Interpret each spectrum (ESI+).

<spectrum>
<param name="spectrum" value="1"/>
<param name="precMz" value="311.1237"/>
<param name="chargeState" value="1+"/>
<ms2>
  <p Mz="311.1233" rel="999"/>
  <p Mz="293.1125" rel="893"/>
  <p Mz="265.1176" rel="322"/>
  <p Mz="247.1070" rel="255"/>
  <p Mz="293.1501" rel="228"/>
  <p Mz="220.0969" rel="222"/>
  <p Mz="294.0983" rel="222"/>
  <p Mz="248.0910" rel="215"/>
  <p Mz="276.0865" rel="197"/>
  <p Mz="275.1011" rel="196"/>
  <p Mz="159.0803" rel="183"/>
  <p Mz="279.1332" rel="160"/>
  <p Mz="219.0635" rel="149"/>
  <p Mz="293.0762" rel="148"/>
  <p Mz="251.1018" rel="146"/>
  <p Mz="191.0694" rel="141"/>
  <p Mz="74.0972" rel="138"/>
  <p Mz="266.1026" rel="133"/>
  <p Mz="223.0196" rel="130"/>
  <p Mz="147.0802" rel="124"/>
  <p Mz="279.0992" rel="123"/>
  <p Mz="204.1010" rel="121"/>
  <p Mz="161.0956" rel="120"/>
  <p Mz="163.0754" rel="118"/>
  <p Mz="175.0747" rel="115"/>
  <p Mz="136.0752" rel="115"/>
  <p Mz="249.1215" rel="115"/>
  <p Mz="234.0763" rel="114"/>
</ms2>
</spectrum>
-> Fragment formulas: 294.0983 C14H16NO6+, 220.0969 C12H14NO3+, 159.0803 C11H11O+, 74.0972 C4H12N+. Tentative composition C14H19N2O6+. It comes off at 1.4 min.

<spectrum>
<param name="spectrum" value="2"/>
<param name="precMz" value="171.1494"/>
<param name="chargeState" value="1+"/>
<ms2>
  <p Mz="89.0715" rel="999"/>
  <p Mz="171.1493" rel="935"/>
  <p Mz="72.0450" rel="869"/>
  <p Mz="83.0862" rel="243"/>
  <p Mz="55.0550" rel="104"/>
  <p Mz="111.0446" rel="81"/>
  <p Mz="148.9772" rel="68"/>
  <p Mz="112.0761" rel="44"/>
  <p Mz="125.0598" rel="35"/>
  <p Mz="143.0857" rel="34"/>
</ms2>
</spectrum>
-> Ion C9H19N2O+, likely [M+H]+ of C9H18N2O; structure open. It comes off at 1.4 min.
Ranked candidates for C9H18N2O [M+H]+: 0.14 3-Cyclohexyl-1,1-dimethylurea, CN(C)C(=O)NC1CCCCC1; 0.86 other

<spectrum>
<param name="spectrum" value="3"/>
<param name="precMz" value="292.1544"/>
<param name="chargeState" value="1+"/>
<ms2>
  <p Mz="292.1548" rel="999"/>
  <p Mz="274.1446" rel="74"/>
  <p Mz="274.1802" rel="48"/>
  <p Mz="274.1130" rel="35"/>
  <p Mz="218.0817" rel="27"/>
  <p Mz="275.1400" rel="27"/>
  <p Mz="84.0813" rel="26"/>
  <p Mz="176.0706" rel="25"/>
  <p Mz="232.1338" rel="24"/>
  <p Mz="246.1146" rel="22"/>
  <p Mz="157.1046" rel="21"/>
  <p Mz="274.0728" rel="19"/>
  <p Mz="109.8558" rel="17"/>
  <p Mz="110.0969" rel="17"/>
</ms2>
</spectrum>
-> Fragment formulas: 274.1446 C16H20NO3+, 232.1338 C14H18NO2+, 218.0817 C12H12NO3+, 176.0706 C10H10NO2+, 110.0969 C7H12N+, 84.0813 C5H10N+. Tentative composition C16H22NO4+. It comes off at 1.4 min.

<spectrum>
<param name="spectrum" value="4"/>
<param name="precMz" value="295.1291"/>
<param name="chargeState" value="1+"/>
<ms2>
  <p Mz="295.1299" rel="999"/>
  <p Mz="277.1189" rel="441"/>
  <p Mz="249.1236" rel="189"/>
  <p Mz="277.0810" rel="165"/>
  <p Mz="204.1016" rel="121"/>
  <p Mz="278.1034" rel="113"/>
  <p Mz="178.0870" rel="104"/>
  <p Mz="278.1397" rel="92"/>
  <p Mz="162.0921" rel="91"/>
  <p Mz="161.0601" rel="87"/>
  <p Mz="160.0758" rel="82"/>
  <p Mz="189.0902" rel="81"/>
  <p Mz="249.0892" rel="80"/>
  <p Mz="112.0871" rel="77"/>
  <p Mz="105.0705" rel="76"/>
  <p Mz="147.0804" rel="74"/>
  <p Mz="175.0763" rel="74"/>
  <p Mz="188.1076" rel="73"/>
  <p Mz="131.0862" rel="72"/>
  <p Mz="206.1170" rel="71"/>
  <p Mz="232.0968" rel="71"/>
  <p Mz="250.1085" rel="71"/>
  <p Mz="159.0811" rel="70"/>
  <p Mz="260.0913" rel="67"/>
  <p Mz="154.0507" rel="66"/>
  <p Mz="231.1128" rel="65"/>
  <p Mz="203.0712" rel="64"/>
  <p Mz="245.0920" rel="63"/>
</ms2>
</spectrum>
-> Assigned ions: 277.1189 C14H17N2O4+, 249.1236 C13H17N2O3+. Ion C14H19N2O5+, likely [M+H]+ of C14H18N2O5; structure open. It comes off at 1.4 min.
Ranked candidates for C14H18N2O5 [M+H]+: 0.45 NC(=O)CCC(NC(Cc1ccccc1)C(=O)O)C(=O)O; 0.05 Aspartame, COC(=O)C(Cc1ccccc1)NC(=O)C(N)CC(=O)O; 0.04 NC(=O)CCC(C(=O)O)N1C(=O)C2C3CCC(C3)C2C1=O; 0.46 other

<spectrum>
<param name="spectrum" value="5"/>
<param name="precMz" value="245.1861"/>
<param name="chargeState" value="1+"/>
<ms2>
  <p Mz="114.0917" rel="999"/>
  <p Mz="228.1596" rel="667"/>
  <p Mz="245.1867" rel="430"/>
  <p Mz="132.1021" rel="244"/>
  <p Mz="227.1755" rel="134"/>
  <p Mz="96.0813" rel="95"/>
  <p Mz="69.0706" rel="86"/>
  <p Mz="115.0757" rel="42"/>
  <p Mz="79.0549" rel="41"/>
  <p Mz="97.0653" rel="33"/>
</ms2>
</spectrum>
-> [M+H]+ of C12H24N2O3, probably N-(6-aminohexanoyl)-6-aminohexanoic acid, NCCCCCC(=O)NCCCCCC(=O)O. Class: Fatty Acyls. It comes off at 1.4 min.
Ranked candidates for C12H24N2O3 [M+H]+: 0.74 N-(6-aminohexanoyl)-6-aminohexanoic acid, NCCCCCC(=O)NCCCCCC(=O)O; 0.26 other

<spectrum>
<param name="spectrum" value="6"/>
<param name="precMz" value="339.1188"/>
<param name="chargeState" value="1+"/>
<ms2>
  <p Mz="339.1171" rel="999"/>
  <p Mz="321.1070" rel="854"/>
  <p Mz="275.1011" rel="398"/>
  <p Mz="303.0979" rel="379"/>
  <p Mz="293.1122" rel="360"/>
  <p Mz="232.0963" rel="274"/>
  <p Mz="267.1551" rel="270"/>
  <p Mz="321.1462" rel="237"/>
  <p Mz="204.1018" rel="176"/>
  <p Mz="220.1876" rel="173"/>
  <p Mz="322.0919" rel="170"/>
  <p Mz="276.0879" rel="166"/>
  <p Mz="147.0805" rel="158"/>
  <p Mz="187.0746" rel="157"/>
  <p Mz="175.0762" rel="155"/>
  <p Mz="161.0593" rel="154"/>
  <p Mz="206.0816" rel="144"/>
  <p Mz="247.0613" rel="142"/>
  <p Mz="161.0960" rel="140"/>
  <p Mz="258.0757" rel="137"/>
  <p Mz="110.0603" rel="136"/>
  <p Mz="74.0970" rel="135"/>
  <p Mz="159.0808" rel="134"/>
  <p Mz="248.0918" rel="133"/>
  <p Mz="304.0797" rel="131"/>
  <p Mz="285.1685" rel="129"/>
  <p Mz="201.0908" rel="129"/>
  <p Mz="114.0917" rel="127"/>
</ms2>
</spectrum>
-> Losses from the precursor: 2 H2O to 303.0979. Low-mass fragments fit 147.0805 C10H11O+, 114.0917 C6H12NO+, 110.0603 C6H8NO+, 74.0970 C4H12N+. It comes off at 1.4 min.

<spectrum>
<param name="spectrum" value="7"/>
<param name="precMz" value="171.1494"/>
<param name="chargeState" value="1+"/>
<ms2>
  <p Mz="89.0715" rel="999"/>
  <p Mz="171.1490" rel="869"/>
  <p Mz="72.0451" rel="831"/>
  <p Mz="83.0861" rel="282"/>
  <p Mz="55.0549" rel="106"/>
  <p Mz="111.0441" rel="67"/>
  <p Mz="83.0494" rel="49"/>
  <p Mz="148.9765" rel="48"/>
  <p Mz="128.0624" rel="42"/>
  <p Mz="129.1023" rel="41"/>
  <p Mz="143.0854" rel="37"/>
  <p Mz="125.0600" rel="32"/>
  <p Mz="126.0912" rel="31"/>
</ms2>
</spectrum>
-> Fragment formulas: 89.0715 C3H9N2O+, 83.0861 C6H11+, 72.0451 C3H6NO+. Ion C9H19N2O+, likely [M+H]+ of C9H18N2O; structure open. It comes off at 1.5 min.
Ranked candidates for C9H18N2O [M+H]+: 0.14 3-Cyclohexyl-1,1-dimethylurea, CN(C)C(=O)NC1CCCCC1; 0.86 other

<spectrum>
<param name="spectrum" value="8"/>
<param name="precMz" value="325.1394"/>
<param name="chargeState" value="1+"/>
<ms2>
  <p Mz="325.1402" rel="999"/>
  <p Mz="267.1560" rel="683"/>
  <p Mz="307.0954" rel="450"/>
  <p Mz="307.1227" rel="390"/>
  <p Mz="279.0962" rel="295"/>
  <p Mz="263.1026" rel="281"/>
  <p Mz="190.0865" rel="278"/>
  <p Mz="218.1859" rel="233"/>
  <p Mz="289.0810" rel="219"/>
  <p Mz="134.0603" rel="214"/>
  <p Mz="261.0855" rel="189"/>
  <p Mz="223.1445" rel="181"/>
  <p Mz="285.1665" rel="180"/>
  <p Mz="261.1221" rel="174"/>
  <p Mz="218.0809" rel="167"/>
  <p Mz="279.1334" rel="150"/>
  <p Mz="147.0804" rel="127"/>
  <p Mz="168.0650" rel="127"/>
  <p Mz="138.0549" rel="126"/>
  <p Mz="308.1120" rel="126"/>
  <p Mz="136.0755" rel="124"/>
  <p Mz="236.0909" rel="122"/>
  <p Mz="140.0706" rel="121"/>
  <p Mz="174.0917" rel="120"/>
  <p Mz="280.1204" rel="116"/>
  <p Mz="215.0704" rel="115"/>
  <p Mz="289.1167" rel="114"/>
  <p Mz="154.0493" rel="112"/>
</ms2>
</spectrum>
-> Tentative composition C15H21N2O6+. It comes off at 1.4 min.

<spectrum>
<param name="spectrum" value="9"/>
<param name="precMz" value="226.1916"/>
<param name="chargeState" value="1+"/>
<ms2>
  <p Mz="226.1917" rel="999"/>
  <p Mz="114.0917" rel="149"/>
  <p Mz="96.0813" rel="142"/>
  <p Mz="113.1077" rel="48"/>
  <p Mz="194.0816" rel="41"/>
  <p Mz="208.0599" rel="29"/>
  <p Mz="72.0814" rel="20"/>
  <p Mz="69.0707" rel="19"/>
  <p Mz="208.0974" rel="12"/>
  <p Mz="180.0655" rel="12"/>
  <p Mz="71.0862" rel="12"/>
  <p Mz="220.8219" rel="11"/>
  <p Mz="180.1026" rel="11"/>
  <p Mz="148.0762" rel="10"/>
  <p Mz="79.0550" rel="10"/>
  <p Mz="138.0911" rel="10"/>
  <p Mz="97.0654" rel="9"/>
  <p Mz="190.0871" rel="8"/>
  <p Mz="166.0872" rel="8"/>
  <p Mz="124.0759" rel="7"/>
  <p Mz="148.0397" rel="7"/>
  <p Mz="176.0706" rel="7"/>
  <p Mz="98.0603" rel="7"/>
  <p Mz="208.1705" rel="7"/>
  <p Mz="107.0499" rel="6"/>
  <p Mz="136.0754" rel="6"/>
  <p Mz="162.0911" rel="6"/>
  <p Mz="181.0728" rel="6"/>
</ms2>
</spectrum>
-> Ion C12H24N3O+, likely [M+H]+ of C12H23N3O; structure open. A better scan would help confirm this. It comes off at 1.5 min.

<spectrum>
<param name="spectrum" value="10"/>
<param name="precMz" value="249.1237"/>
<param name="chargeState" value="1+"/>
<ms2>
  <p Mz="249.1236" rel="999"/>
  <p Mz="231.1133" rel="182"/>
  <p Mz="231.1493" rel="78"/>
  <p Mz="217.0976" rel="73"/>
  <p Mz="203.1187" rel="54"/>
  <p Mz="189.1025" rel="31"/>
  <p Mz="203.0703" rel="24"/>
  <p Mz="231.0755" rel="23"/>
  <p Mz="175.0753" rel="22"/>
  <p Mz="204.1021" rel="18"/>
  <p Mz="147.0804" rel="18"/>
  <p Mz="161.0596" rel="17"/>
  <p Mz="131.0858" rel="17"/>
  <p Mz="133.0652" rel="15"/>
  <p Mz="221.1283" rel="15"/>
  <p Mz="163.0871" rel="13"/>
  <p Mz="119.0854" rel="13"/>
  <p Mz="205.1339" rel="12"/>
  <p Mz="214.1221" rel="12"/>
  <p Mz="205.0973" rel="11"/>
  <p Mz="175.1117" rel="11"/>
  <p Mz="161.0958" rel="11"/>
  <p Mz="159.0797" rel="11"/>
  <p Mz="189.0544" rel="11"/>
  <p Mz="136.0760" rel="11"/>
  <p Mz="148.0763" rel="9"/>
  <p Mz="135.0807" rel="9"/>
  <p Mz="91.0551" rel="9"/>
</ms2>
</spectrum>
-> Composition C13H17N2O3+; not identified further. A better scan would help confirm this. It comes off at 1.5 min.

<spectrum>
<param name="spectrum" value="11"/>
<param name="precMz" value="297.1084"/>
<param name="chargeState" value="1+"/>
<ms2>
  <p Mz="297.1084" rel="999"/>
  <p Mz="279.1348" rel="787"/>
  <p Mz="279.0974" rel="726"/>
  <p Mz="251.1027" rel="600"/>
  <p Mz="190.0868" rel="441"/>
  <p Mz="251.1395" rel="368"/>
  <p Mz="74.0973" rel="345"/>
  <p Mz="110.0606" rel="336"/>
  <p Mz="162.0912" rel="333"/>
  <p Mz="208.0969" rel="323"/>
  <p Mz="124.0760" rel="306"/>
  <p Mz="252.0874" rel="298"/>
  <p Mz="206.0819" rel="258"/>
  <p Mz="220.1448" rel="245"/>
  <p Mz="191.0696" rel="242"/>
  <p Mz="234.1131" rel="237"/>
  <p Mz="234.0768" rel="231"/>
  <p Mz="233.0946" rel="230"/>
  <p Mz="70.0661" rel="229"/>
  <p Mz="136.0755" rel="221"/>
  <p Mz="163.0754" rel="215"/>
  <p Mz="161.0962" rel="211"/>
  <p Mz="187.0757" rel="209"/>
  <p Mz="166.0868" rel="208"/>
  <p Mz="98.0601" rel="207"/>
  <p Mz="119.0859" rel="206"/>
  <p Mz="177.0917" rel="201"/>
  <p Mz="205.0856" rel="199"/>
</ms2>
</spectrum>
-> Ion C13H17N2O6+, likely [M+H]+ of C13H16N2O6; structure open. It comes off at 1.5 min.

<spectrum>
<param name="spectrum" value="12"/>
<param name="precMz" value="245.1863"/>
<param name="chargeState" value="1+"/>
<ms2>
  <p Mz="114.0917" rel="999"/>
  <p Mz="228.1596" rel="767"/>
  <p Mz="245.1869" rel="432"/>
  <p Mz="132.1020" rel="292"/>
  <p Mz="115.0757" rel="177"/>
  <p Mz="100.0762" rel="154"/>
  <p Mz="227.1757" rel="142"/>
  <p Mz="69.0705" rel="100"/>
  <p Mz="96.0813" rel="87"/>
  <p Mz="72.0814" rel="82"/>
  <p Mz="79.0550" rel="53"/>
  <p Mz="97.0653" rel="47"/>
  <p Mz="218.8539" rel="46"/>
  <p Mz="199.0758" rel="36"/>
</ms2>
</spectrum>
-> Main product ions: 228.1596 C12H22NO3+, 227.1757 C12H23N2O2+, 132.1020 C6H14NO2+, 115.0757 C6H11O2+, 114.0917 C6H12NO+, 100.0762 C5H10NO+. [M+H]+ of C12H24N2O3, probably N-(6-aminohexanoyl)-6-aminohexanoic acid, NCCCCCC(=O)NCCCCCC(=O)O. Class: Fatty Acyls. It comes off at 1.5 min.
Ranked candidates for C12H24N2O3 [M+H]+: 0.72 N-(6-aminohexanoyl)-6-aminohexanoic acid, NCCCCCC(=O)NCCCCCC(=O)O; 0.28 other

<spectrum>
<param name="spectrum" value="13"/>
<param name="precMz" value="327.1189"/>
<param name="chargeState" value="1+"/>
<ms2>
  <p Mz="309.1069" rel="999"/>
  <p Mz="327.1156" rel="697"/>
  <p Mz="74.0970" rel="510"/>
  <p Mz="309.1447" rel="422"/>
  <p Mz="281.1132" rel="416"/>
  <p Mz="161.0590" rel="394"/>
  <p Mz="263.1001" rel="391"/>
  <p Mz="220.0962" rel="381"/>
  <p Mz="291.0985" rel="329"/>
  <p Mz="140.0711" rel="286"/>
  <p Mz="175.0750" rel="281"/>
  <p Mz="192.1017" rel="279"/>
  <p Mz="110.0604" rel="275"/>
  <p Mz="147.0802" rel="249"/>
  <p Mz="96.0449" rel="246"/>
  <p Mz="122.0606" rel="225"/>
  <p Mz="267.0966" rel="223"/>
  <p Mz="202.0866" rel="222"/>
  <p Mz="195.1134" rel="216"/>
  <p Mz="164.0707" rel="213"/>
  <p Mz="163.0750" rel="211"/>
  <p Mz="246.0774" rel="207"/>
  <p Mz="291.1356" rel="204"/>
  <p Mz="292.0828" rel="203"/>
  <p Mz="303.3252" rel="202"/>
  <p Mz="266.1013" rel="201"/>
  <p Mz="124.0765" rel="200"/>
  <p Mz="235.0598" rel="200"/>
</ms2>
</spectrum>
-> Tentative composition C14H19N2O7+. A better scan would help confirm this. It comes off at 1.3 min.
Ranked candidates for C14H18N2O7 [M+H]+: 0.15 Humilixanthin, O=C(O)C1=CC(=CC=NC(CCCO)C(=O)O)CC(C(=O)O)N1; 0.85 other

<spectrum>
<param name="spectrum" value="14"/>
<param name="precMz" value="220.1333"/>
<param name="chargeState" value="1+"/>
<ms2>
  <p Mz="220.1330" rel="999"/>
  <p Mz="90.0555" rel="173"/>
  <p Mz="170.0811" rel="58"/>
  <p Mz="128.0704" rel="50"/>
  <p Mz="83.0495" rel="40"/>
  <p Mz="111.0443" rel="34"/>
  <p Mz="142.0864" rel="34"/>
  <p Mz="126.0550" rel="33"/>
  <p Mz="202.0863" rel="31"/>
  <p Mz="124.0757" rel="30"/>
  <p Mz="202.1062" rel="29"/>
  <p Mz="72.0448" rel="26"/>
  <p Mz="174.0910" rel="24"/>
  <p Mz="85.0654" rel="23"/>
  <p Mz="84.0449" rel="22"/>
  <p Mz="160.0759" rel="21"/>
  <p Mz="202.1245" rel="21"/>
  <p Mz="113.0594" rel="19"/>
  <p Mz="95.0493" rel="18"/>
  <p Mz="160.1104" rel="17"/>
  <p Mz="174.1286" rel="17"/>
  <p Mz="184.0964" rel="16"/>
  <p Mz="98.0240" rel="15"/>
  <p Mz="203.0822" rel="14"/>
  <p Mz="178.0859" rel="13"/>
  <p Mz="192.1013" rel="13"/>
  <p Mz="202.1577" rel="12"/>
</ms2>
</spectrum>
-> Ion C13H18NO2+, likely [M+H]+ of C13H17NO2; structure open. It comes off at 1.4 min.

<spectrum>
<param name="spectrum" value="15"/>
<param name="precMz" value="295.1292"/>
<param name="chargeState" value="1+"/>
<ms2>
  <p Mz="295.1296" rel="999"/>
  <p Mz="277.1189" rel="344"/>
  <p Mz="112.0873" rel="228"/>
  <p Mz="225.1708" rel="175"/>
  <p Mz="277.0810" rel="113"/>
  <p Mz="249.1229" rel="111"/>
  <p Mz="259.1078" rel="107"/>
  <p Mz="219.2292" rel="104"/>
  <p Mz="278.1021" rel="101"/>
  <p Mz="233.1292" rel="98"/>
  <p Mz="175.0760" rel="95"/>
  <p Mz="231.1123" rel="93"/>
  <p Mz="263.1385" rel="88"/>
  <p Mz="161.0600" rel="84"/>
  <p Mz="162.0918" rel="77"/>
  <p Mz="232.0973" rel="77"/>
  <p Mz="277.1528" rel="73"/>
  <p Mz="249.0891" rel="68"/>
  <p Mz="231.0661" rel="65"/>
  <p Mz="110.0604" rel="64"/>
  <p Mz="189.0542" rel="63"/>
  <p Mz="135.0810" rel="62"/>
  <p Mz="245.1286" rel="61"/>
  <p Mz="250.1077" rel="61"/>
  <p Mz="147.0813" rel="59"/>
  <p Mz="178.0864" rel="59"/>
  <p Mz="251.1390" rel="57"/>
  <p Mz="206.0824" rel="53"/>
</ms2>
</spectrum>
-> Ion C14H19N2O5+, likely [M+H]+ of C14H18N2O5; structure open. It comes off at 1.4 min.

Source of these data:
Source given for the study: environmental samples
Instrument: Q Exactive HF
Preparation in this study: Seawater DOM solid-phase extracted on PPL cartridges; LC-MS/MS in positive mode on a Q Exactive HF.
Run details: extract: PPL solid-phase extraction; material: seawater dissolved organic matter; method: LC-MS/MS positive mode, Q Exactive HF; setting: ocean cast 12
Data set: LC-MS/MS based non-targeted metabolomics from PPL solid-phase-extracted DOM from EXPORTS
